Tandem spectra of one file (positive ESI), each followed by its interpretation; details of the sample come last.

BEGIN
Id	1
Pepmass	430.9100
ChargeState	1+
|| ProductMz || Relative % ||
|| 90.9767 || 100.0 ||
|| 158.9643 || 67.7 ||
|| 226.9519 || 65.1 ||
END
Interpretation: Likely inorganic or metal-containing ion. (p = 0.80). Elutes at 493 s.

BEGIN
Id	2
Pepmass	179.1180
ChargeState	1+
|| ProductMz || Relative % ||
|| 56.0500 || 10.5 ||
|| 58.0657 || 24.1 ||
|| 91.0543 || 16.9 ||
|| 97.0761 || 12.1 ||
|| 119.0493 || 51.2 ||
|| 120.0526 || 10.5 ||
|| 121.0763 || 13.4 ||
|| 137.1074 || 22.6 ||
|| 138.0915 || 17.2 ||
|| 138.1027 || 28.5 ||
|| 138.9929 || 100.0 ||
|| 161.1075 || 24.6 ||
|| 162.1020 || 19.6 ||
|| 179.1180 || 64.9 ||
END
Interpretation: Best ion formula, uncertain: C10H15N2O+. (p = 0.63). Elutes at 492 s.
Annotated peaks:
  56.0500 = C3H6N+
  58.0657 = C3H8N+
  91.0543 = C7H7+ loss of C3H8N2O
  97.0761 = C5H9N2+ loss of C5H6O
  119.0493 = C8H7O+ loss of C2H8N2
  121.0763 = C7H9N2+ loss of C3H6O
  137.1074 = C8H13N2+ loss of C2H2O
  138.0915 = C8H12NO+ loss of C2H3N
  161.1075 = C10H13N2+ loss of H2O
  179.1180 = precursor

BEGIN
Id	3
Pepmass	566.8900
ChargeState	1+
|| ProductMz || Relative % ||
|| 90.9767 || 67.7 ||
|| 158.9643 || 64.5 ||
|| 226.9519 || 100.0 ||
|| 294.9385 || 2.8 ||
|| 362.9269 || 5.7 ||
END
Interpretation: Likely inorganic or metal-containing ion. (p = 0.80). Elutes at 492 s.

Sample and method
Source given for the study: environmental samples
MS platform: Q Exactive
Preparation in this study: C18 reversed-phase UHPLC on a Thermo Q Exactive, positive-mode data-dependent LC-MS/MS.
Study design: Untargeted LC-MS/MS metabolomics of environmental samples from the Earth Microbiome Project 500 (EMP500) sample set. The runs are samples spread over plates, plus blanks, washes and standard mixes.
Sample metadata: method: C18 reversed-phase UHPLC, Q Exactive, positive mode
Dataset: EMP 500 Metabolomics
